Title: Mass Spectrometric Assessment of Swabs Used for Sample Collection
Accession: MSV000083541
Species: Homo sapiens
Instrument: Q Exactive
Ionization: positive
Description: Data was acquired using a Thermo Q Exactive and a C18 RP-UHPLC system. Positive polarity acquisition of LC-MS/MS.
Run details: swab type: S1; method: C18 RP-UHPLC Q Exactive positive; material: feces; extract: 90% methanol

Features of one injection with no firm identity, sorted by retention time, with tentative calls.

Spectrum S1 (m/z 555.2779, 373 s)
57.0704 17 C4H9+
69.0338 32 C4H5O+
71.0496 14 C4H7O+
73.0288 29 C3H5O2+
79.0546 13 C6H7+
81.0700 23 C6H9+
87.0442 25 C4H7O2+
89.0598 100 C4H9O2+
93.0700 18 C7H9+
95.0855 22 C7H11+
117.0700 14 C9H9+
131.0856 18 C10H11+
133.0860 37
133.1009 21
159.1170 19 C12H15+
177.1120 13
177.1277 14 C12H17O+
199.1691 16 C12H23O2+
227.2009 32 C14H27O2+
281.2469 24 C18H33O2+
495.2577 17 C24H40NaO9+ (loss of C2H4O2)
555.2736 29 precursor
ID: Best ion formula, uncertain: C26H44NaO11+. Another ion of the same compound would help confirm this.

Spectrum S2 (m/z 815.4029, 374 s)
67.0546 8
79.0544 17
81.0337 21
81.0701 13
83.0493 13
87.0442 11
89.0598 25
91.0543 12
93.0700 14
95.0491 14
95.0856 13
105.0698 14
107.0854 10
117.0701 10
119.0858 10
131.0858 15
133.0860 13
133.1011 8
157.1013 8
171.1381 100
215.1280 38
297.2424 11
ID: By mass alone: 171.1381 C10H19O2+, 157.1013 C12H13+, 131.0858 C10H11+, 119.0858 C9H11+, 117.0701 C9H9+, 107.0854 C8H11+, 105.0698 C8H9+, 95.0856 C7H11+, 95.0491 C6H7O+, 93.0700 C7H9+, 91.0543 C7H7+, 89.0598 C4H9O2+, 87.0442 C4H7O2+, 83.0493 C5H7O+, 81.0701 C6H9+, 81.0337 C5H5O+, 79.0544 C6H7+, 67.0546 C5H7+. Often a marker: 89.0598 (polyethylene glycol unit); isomers are possible. No formula scored well. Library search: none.

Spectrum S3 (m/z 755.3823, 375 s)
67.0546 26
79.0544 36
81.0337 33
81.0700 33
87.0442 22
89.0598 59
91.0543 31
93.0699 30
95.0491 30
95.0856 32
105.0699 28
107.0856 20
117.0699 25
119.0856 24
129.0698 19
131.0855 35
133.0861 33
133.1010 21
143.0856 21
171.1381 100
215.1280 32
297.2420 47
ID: By mass alone: 171.1381 C10H19O2+, 143.0856 C11H11+, 131.0855 C10H11+, 129.0698 C10H9+, 119.0856 C9H11+, 117.0699 C9H9+, 107.0856 C8H11+, 105.0699 C8H9+, 95.0856 C7H11+, 95.0491 C6H7O+, 93.0699 C7H9+, 91.0543 C7H7+, 89.0598 C4H9O2+, 87.0442 C4H7O2+, 81.0700 C6H9+, 81.0337 C5H5O+, 79.0544 C6H7+, 67.0546 C5H7+. Often a marker: 91.0543 (benzyl or tropylium), 89.0598 (polyethylene glycol unit); isomers are possible. Tentative formulas, best first: C38H59O15+ (100% of fragment height); C36H60NaO15+ (100% of fragment height). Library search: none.

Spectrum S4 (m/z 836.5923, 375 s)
57.0704 17 C4H9+
71.0858 20 C5H11+
73.0287 5 C3H5O2+
73.0651 11 C4H9O+
79.0545 3
81.0337 4 C5H5O+
81.0700 3
83.0857 3
85.1013 23 C6H13+
87.0442 17 C4H7O2+
89.0598 100 C4H9O2+
117.0911 10 C6H13O2+
131.0704 4
133.0860 44
177.1124 11
229.2163 3
447.3481 4 C28H47O4+
ID: Ion C40H86NO16+, likely [M+NH4]+ of C40H82O16; structure open. Class: Organooxygen compounds.
Chance of each structure for C40H82O16 [M+NH4]+: CCCCCCCCCCOCCOCCOCCOCCOCCOCCOCCOCCOCCOCCOCCOCCOCCOCCOCCO, p=0.48; not listed, p=0.52

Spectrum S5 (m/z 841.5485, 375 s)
57.0703 15 C4H9+
67.0546 16 C5H7+
73.0287 22 C3H5O2+
79.0544 35 C6H7+
81.0337 43 C5H5O+
81.0701 31 C6H9+
83.0493 30 C5H7O+
87.0442 32 C4H7O2+
89.0598 100 C4H9O2+
91.0543 33 C7H7+
93.0699 28 C7H9+
95.0490 26 C6H7O+
95.0856 24 C7H11+
105.0699 25 C8H9+
107.0856 18 C8H11+
117.0698 16 C9H9+
119.0856 21 C9H11+
131.0858 30 C10H11+
133.0861 49
145.1013 16 C11H13+
177.1126 14
841.5516 21 precursor
ID: Ion C40H82NaO16+, likely [M+Na]+ of C40H82O16; structure open. Another ion of the same compound would help confirm this.

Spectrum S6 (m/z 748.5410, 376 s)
57.0704 19 C4H9+
71.0859 22 C5H11+
73.0651 11 C4H9O+
83.0857 3
85.1013 24 C6H13+
87.0442 13 C4H7O2+
89.0598 100 C4H9O2+
117.0911 9 C6H13O2+
133.0860 43
177.1123 12
229.2163 4
ID: [M+NH4]+ of C36H74O14; a weak lead is CCCCCCCCCCOCCOCCOCCOCCOCCOCCOCCOCCOCCOCCOCCOCCOCCO or something close to it. Class: Organooxygen compounds.
Chance of each structure for C36H74O14 [M+NH4]+: CCCCCCCCCCOCCOCCOCCOCCOCCOCCOCCOCCOCCOCCOCCOCCOCCO, p=0.61; not listed, p=0.39

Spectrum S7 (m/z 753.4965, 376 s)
67.0546 4 C5H7+
73.0288 3 C3H5O2+
79.0544 11 C6H7+
81.0336 11 C5H5O+
81.0698 6 C6H9+
83.0494 9 C5H7O+
87.0443 6 C4H7O2+
89.0599 28 C4H9O2+
91.0543 9 C7H7+
93.0698 11 C7H9+
95.0492 10 C6H7O+
95.0856 8 C7H11+
105.0700 8 C8H9+
107.0855 3 C8H11+
117.0701 4 C9H9+
119.0855 6 C9H11+
131.0856 10 C10H11+
133.0862 9
143.0848 3 C11H11+
145.1015 4 C11H13+
157.1013 3 C12H13+
753.4973 100 precursor
ID: [M+Na]+ of C36H74O14; a weak lead is CCCCCCCCCCOCCOCCOCCOCCOCCOCCOCCOCCOCCOCCOCCOCCOCCO or something close to it. Another ion of the same compound would help confirm this.

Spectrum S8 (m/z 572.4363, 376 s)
57.0704 19 C4H9+
71.0858 23 C5H11+
73.0651 8 C4H9O+
85.1013 25 C6H13+
87.0441 6 C4H7O2+
89.0597 100 C4H9O2+
117.0910 6 C6H13O2+
133.0859 44
177.1122 12
229.2163 4 C14H29O2+
ID: [M+NH4]+ of C28H58O10; a weak lead is CCCCCCCCCCOCCOCCOCCOCCOCCOCCOCCOCCOCCO or something close to it. Class: Organooxygen compounds.
Chance of each structure for C28H58O10 [M+NH4]+: CCCCCCCCCCOCCOCCOCCOCCOCCOCCOCCOCCOCCO, p=0.54; CC(C)CCCCCCCOCCOCCOCCOCCOCCOCCOCCOCCOCCO, p=0.04; not listed, p=0.42
